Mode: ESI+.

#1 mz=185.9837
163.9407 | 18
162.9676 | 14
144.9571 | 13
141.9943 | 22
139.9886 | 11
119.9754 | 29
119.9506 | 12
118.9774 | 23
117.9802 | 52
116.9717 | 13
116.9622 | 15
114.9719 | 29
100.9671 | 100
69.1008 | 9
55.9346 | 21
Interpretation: Reads as inorganic or metal-containing ion. (p = 0.80). RT = 5.3 min Collision energy 30.

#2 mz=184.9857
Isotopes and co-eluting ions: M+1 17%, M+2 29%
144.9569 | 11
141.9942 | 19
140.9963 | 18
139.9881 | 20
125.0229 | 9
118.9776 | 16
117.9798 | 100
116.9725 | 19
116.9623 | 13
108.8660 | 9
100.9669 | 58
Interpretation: Reads as inorganic or metal-containing ion. (p = 0.80). RT = 5.3 min Collision energy 30.

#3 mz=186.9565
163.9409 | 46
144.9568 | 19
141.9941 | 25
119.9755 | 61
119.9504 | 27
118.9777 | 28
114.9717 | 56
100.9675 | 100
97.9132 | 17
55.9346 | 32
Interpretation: Reads as inorganic or metal-containing ion. (p = 0.80). RT = 5.3 min Collision energy 30.

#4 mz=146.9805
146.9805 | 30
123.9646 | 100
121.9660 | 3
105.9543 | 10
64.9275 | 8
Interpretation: Likely magnesium adduct ion: MgC2H4N2O2Cl+. (p = 0.69). RT = 5.3 min Collision energy 30.

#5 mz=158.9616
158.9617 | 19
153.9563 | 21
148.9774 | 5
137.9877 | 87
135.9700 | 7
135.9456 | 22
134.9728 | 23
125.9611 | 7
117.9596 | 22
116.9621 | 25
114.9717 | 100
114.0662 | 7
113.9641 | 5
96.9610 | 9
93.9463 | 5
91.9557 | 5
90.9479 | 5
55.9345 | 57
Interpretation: Reads as inorganic or metal-containing ion. (p = 0.80). RT = 5.3 min Collision energy 30.

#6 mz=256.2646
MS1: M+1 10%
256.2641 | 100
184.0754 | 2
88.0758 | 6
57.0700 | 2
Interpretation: Ion C16H34NO+, likely [M+H]+ of C16H33NO; structure open. This scan alone may not settle the call. (p = 0.71). RT = 5.3 min Collision energy 30.
Chance of each structure for C16H33NO [M+H]+: 11% Palmitamide, CCCCCCCCCCCCCCCC(N)=O; 89% something else
Assigned peaks: 256.2641: C16H34NO+ precursor; 88.0758: C4H10NO+; 57.0700: C4H9+

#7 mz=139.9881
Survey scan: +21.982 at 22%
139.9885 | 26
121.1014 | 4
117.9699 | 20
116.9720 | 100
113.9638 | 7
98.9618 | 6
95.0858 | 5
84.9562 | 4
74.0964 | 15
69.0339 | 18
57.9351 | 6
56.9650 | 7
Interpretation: Reads as inorganic or metal-containing ion. (p = 0.80). RT = 5.3 min Collision energy 30.

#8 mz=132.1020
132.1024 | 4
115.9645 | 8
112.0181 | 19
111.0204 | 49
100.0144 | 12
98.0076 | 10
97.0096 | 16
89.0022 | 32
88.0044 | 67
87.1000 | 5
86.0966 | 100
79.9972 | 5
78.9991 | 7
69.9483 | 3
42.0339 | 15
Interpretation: The ion is C6H14NO2+. This scan alone may not settle the call. Some main peaks are unassigned, so the spectrum may be mixed. The spectrum may be mixed. RT = 5.3 min Collision energy 30.

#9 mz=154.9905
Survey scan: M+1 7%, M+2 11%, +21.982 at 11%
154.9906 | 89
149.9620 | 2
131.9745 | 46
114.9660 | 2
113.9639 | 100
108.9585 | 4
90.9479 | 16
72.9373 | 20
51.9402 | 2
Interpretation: Reads as inorganic or metal-containing ion. (p = 0.80). RT = 5.3 min Collision energy 30.

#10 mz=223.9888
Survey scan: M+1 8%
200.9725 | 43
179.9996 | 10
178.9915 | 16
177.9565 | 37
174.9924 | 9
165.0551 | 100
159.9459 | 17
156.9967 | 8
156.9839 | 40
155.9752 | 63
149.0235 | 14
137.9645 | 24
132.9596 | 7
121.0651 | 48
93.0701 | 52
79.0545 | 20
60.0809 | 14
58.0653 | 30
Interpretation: Neutral losses: CO2 to 179.9996. RT = 5.3 min Collision energy 30.

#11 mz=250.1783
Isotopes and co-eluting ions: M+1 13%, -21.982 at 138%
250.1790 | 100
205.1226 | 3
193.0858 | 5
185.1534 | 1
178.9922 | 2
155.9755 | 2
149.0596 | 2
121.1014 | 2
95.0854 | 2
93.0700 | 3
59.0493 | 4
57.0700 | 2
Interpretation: The ion is C13H25NNaO2+. This ion alone may not settle the call. (p = 0.98). RT = 5.3 min Collision energy 30.
Assigned peaks: 250.1790: C13H25NNaO2+ precursor; 185.1534: C11H21O2+ (C2H4NNa lost); 121.1014: C9H13+; 95.0854: C7H11+; 93.0700: C7H9+; 59.0493: C3H7O+; 57.0700: C4H9+

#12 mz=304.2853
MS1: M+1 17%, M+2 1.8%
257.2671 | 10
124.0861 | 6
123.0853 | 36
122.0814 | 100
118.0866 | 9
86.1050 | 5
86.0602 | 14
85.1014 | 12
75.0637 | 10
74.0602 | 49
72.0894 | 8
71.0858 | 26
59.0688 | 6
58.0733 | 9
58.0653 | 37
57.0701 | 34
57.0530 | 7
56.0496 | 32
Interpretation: Ion C17H38NO3+, likely [M+H]+ of C17H37NO3; structure open. (p = 0.78). RT = 5.3 min Collision energy 30.
Chance of each structure for C17H37NO3 [M+H]+: 51% N,N-bis(2-hydroxyethyl)tridecan-1-amine oxide, CCCCCCCCCCCCC[N+]([O-])(CCO)CCO; 3% CCCCCCCCCCCC(C)[N+]([O-])(CCO)CCO (in silico); 46% something else
Assigned peaks: 122.0814: C4H12NO3+; 118.0866: C5H12NO2+; 86.0602: C4H8NO+; 85.1014: C6H13+; 74.0602: C3H8NO+; 71.0858: C5H11+; 58.0653: C3H8N+; 57.0701: C4H9+; 56.0496: C3H6N+

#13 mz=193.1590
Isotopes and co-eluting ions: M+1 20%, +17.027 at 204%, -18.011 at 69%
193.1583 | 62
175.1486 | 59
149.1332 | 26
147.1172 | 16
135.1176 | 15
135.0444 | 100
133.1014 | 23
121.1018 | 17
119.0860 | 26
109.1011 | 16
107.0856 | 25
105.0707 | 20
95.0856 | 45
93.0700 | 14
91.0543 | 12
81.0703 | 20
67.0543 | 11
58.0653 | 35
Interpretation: The ion is C13H21O+. Possibly formed in the source. (p = 1.00). RT = 5.3 min Collision energy 30.
Assigned peaks: 193.1583: C13H21O+ precursor; 175.1486: C13H19+ (H2O lost); 149.1332: C11H17+ (C2H4O lost); 147.1172: C11H15+ (C2H6O lost); 135.1176: C10H15+ (C3H6O lost); 133.1014: C10H13+ (C3H8O lost); 121.1018: C9H13+ (C4H8O lost); 119.0860: C9H11+ (C4H10O lost); 109.1011: C8H13+ (C5H8O lost); 107.0856: C8H11+ (C5H10O lost); 105.0707: C8H9+ (C5H12O lost); 95.0856: C7H11+ (C6H10O lost); 93.0700: C7H9+; 91.0543: C7H7+; 81.0703: C6H9+; 67.0543: C5H7+

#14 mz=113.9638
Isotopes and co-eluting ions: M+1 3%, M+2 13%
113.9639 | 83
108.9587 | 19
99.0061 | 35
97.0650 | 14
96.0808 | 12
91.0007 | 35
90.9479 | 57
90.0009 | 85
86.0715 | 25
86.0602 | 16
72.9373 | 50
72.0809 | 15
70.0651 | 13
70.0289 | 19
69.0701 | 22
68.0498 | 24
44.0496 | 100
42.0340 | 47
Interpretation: Unknown. RT = 5.3 min Collision energy 30.

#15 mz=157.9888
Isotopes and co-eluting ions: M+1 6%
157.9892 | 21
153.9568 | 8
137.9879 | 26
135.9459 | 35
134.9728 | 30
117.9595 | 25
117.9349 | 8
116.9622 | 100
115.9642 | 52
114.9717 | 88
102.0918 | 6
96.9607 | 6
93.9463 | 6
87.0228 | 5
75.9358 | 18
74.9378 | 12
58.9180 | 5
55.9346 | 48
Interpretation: Reads as inorganic or metal-containing ion. (p = 0.80). RT = 5.3 min Collision energy 30.

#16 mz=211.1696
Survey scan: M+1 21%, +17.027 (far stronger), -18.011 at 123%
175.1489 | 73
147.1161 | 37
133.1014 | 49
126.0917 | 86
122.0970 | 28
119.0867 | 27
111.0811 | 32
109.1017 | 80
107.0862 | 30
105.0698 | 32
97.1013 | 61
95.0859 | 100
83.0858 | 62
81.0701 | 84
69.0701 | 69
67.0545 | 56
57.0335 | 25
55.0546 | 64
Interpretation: Probably FA 13:1;O, C13H24O3, as [M+H-H2O]+. (p = 0.70). RT = 5.3 min Collision energy 30.
Assigned peaks: 175.1489: C13H19+ (2 H2O lost); 147.1161: C11H15+ (C2H8O2 lost); 133.1014: C10H13+ (C3H10O2 lost); 111.0811: C7H11O+; 109.1017: C8H13+; 107.0862: C8H11+; 105.0698: C8H9+; 97.1013: C7H13+; 95.0859: C7H11+; 83.0858: C6H11+; 81.0701: C6H9+; 69.0701: C5H9+; 67.0545: C5H7+; 57.0335: C3H5O+; 55.0546: C4H7+

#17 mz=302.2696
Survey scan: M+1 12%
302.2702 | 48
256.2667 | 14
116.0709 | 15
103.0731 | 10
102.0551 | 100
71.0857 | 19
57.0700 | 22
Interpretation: Tentatively CCCCCCCCCCCCCNC(C(=O)O)C(C)O or a related isomer (C17H35NO3, [M+H]+). (p = 0.57). RT = 5.3 min Collision energy 30.
Chance of each structure for C17H35NO3 [M+H]+: 57% CCCCCCCCCCCCCNC(C(=O)O)C(C)O; 43% something else
Assigned peaks: 302.2702: C17H36NO3+ precursor; 116.0709: C5H10NO2+; 102.0551: C4H8NO2+; 71.0857: C5H11+; 57.0700: C4H9+

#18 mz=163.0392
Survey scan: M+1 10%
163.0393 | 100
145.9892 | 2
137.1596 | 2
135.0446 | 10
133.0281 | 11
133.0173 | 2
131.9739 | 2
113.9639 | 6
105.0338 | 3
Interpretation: Ion C9H7O3+, likely [M+H]+ of C9H6O3; structure open. (p = 0.70). RT = 5.3 min Collision energy 30.
Chance of each structure for C9H6O3 [M+H]+: 7% 4-Methylphthalic anhydride, Cc1ccc2c(c1)C(=O)OC2=O; 5% 1a,7b-dihydrooxireno[2,3-c]isochromen-3-one, O=C1OC2OC2c2ccccc21; 88% something else
Assigned peaks: 163.0393: C9H7O3+ precursor; 135.0446: C8H7O2+ (CO lost); 133.0281: C8H5O2+ (CH2O lost); 105.0338: C7H5O+ (C2H2O2 lost)

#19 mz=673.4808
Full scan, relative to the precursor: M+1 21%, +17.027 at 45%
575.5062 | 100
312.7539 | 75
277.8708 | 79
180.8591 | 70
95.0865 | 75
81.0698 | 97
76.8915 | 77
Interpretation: Ion formula probably C37H70O8P+. Some main peaks are unassigned, so the spectrum may be mixed. RT = 5.3 min Collision energy 30.

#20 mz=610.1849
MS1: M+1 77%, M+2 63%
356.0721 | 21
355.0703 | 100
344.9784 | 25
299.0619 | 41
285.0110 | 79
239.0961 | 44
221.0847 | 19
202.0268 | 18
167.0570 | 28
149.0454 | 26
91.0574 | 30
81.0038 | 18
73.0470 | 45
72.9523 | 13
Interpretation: Reads as siloxane background ion. (p = 0.95). RT = 5.3 min Collision energy 30.

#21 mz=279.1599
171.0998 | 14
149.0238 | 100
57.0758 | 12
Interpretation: Ion C16H23O4+, likely [M+H]+ of C16H22O4; structure open. (p = 0.78). RT = 5.3 min Collision energy 30.
Chance of each structure for C16H22O4 [M+H]+: 30% Diisobutyl phthalate, CC(C)COC(=O)c1ccccc1C(=O)OCC(C)C; 5% Dibutyl phthalate, CCCCOC(=O)c1ccccc1C(=O)OCCCC; 5% Octyl hydrogen phthalate, CCCCCCCCOC(=O)c1ccccc1C(=O)O; 60% something else
Assigned peaks: 149.0238: C8H5O3+

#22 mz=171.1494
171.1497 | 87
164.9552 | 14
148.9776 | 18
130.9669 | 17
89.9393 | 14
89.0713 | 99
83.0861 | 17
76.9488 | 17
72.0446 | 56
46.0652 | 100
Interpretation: [M+H]+ of C9H18N2O, probably 3-Cyclohexyl-1,1-dimethylurea, CN(C)C(=O)NC1CCCCC1. (p = 0.88). RT = 5.3 min Collision energy 30.
Chance of each structure for C9H18N2O [M+H]+: 88% 3-Cyclohexyl-1,1-dimethylurea, CN(C)C(=O)NC1CCCCC1; 12% something else
Assigned peaks: 171.1497: C9H19N2O+ precursor; 89.0713: C3H9N2O+ (C6H10 lost); 83.0861: C6H11+ (C3H8N2O lost); 72.0446: C3H6NO+ (C6H13N lost); 46.0652: C2H8N+

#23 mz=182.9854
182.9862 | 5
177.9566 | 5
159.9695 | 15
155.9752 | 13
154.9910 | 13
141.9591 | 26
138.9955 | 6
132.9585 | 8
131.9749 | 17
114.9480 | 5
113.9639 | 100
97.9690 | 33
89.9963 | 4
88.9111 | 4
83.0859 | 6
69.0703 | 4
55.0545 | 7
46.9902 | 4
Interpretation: Reads as inorganic or metal-containing ion. (p = 0.80). RT = 5.3 min Collision energy 30.

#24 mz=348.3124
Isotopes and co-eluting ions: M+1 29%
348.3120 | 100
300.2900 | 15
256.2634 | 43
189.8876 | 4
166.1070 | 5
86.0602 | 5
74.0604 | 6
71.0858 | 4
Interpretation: Ion C19H42NO4+, likely [M+H]+ of C19H41NO4; structure open. (p = 0.81). RT = 5.3 min Collision energy 30.
Chance of each structure for C19H41NO4 [M+H]+: 20% CCCCCCCCCCCCC[N+]([O-])(CCO)CCOCCO (in silico); 80% something else
Assigned peaks: 348.3120: C19H42NO4+ precursor; 300.2900: C18H38NO2+ (CH4O2 lost); 256.2634: C16H34NO+ (C3H8O3 lost); 166.1070: C6H16NO4+; 86.0602: C4H8NO+; 74.0604: C3H8NO+; 71.0858: C5H11+

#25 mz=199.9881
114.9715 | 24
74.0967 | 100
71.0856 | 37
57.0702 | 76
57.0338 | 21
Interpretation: Not annotated. The spectrum may be mixed. RT = 5.3 min Collision energy 30.

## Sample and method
Acquired on: Thermo Orbitrap Exploris 120
Sample: strain: isolate D73; method: positive ion mode; group: psychrophile; treatment: psychrophilic isolate inoculated, 6.5 C for 10 days; material: sterilized milk culture; chromatography: Reversed phase; ACQUITY UPLC HSS T3 (150 x 2.1mm,1.8um)
Title: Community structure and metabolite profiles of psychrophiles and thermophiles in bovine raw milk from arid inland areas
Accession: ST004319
